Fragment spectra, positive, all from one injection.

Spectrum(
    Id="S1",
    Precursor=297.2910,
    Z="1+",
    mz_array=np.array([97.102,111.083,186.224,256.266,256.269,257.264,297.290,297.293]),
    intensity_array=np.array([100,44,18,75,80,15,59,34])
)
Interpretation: Best ion formula, uncertain: C18H37N2O+. Another ion of the same compound would help confirm this.

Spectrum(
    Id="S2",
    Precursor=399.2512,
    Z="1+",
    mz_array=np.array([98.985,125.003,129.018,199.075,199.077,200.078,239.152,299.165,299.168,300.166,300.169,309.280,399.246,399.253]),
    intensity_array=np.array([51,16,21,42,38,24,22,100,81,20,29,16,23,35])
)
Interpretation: Best ion formula, uncertain: C18H40O7P+. Some main peaks are unassigned, so the spectrum may be mixed.

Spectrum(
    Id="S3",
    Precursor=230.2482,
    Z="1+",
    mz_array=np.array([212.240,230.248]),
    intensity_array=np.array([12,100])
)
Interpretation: Best ion formula, uncertain: C14H32NO+.

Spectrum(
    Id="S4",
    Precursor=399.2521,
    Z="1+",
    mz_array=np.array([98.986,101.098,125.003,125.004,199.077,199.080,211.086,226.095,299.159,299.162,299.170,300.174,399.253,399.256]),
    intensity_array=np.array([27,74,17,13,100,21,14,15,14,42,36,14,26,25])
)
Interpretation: Best ion formula, uncertain: C18H40O7P+. Some main peaks are unassigned, so the spectrum may be mixed.

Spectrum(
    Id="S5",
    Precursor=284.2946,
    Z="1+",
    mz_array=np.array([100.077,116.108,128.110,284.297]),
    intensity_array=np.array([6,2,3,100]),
    label=["C5H10NO+","C6H14NO+","","C18H38NO+ (precursor)"]
)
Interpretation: Best ion formula, uncertain: C18H38NO+. Confidence 0.89.

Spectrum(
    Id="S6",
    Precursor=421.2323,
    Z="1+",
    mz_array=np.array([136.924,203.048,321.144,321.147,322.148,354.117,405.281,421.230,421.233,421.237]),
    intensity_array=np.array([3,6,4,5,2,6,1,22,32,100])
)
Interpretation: Tentatively Tri(butoxyethyl)phosphate, CCCCOCCOP(=O)(OCCOCCCC)OCCOCCCC (C18H39O7P, [M+Na]+).

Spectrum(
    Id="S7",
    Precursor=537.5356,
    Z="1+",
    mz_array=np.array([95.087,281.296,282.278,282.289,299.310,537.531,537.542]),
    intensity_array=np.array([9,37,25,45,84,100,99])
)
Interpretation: Best ion formula, uncertain: C34H69N2O2+.

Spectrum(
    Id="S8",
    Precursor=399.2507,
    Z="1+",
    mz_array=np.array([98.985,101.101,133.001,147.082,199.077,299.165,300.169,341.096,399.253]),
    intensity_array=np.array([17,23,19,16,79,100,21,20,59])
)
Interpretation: Best ion formula, uncertain: C18H40O7P+. Some main peaks are unassigned, so the spectrum may be mixed.

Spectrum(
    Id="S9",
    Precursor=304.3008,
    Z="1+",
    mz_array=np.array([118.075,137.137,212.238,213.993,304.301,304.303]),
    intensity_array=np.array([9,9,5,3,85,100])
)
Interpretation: Best ion formula, uncertain: C21H38N+. A better scan would help confirm this.

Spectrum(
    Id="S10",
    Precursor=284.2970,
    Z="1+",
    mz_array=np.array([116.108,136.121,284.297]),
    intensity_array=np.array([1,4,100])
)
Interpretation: Best ion formula, uncertain: C18H38NO+. A better scan would help confirm this.

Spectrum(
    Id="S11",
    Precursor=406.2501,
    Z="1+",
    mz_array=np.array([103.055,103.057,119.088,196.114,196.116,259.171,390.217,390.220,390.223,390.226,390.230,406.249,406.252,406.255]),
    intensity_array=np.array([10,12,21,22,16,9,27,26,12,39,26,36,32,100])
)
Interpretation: Best ion formula, uncertain: C30H32N+.

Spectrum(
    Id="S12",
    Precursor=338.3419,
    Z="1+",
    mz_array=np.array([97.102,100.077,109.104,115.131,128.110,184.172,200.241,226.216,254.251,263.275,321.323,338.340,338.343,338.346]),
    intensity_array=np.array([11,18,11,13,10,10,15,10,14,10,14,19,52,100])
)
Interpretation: Best ion formula, uncertain: C22H44NO+.

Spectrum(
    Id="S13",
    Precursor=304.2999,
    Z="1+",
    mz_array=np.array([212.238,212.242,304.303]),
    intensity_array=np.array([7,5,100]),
    label=["C14H30N+ loss of C7H8","","C21H38N+ (precursor)"]
)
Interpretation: Best ion formula, uncertain: C21H38N+. Confidence 0.89.

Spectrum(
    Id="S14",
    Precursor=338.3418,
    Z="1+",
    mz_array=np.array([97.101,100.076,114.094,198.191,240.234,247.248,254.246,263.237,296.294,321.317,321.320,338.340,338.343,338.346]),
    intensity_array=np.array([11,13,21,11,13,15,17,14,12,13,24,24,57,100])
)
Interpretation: Best ion formula, uncertain: C22H44NO+.

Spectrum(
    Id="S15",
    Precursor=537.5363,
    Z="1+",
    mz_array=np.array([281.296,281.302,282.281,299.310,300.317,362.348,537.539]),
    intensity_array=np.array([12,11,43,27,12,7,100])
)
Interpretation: Tentatively N-[2-(hexadecanoylamino)ethyl]hexadecanamide, CCCCCCCCCCCCCCCC(=O)NCCNC(=O)CCCCCCCCCCCCCCC or a related isomer (C34H68N2O2, [M+H]+).

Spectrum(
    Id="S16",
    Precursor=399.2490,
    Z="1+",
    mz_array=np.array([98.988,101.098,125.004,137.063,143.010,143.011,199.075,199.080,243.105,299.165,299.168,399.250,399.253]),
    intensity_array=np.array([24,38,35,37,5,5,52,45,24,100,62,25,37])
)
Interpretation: Composition C18H40O7P+; not identified further. A better scan would help confirm this. Some main peaks are unassigned, so the spectrum may be mixed.

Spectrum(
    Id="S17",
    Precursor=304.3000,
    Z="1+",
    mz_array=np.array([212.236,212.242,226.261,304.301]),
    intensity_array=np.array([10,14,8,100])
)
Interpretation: Best ion formula, uncertain: C21H38N+.

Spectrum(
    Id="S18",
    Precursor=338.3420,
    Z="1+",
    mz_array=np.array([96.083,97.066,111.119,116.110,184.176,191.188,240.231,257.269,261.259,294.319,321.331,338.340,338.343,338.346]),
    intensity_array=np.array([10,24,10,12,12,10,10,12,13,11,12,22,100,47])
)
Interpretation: Best ion formula, uncertain: C22H44NO+. A better scan would help confirm this.

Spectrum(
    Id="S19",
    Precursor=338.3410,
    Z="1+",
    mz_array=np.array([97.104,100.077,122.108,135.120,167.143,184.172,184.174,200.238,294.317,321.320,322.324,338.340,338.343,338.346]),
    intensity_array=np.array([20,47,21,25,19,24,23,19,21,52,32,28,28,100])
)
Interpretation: Best ion formula, uncertain: C22H44NO+. A better scan would help confirm this.

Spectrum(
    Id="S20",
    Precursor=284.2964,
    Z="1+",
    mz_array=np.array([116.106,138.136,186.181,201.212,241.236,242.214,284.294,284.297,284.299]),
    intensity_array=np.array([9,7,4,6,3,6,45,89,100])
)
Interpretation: Best ion formula, uncertain: C18H38NO+. A better scan would help confirm this.

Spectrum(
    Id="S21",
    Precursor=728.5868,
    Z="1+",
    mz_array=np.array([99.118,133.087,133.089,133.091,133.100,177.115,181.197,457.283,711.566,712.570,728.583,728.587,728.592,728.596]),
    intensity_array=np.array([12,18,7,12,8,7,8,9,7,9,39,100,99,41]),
    label=["C7H15+","","","","","","C13H25+","","C38H79O11+ loss of NH3","","C38H82NO11+ (precursor)","C38H82NO11+ (precursor)","C38H82NO11+ (precursor)","C38H82NO11+ (precursor)"]
)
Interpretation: Best ion formula, uncertain: C38H82NO11+. Confidence 0.57.

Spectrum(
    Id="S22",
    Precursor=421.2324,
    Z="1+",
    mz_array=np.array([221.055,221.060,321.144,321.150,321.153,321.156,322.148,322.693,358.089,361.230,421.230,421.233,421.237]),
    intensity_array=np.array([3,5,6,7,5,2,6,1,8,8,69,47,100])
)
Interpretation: Best ion formula, uncertain: C18H39NaO7P+.

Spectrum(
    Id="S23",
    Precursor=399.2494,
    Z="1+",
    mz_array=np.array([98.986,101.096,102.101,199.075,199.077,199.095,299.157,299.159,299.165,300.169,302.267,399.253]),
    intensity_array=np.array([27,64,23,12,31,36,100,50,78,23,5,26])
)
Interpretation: Composition C18H40O7P+; not identified further. Some main peaks are unassigned, so the spectrum may be mixed.

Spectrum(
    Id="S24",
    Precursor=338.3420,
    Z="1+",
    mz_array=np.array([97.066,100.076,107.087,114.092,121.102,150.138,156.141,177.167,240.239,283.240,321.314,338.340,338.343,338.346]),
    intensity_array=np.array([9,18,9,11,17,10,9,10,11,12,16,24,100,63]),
    label=["C6H9O+","C5H10NO+","C8H11+","C6H12NO+","C9H13+","","","","","","C22H41O+ loss of NH3","C22H44NO+ (precursor)","C22H44NO+ (precursor)",""]
)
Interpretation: Best ion formula, uncertain: C22H44NO+. Confidence 0.71.

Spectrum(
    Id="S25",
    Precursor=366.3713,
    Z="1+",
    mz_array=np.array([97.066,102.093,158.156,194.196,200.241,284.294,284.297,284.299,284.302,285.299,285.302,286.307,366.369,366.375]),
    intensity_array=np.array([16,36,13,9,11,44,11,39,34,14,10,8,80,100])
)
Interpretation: Best ion formula, uncertain: C24H48NO+.

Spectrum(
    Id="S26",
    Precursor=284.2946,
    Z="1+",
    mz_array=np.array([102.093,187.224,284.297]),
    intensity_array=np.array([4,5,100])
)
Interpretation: Best ion formula, uncertain: C18H38NO+. A better scan would help confirm this.

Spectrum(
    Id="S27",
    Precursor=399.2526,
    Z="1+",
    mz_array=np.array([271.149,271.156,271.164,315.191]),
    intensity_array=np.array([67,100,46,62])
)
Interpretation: Composition C18H40O7P+; not identified further. A better scan would help confirm this.

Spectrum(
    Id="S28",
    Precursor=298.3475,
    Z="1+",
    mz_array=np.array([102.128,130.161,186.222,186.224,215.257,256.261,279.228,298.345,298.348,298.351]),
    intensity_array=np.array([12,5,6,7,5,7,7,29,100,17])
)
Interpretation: Best ion formula, uncertain: C20H44N+.

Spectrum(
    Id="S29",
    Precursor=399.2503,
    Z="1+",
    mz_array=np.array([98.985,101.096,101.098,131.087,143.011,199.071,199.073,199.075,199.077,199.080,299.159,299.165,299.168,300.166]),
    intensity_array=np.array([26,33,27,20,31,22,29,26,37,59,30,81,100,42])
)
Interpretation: Best ion formula, uncertain: C18H40O7P+. Some main peaks are unassigned, so the spectrum may be mixed.

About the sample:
The study covers: Penicillium atramentosum, Vibrio cholerae O1 biovar El Tor
Mass spectrometer: timsTOF fleX
Preparation in this study: LC-TIMS-MS/MS and MALDI-TIMS-qTOF imaging on a timsTOF fleX; samples at 1 mg/mL in methanol.
Study design: Raw timsTOF fleX data were converted to open formats (mzML, imzML) with the TIMSCONVERT workflow to preserve ion mobility data. Samples include extracts from Penicillium atramentosum and Vibrio cholerae, alongside a methanol solvent control.
Run details: method: timsTOF fleX
Study: TIMSCONVERT Raw Data LC-TIMS-MS/MS MALDI-TIMS-qTOF-DD MAALDI-TIMS-qTOF-IMS
Keywords: timsconvert, penicillium, vibrio cholerae
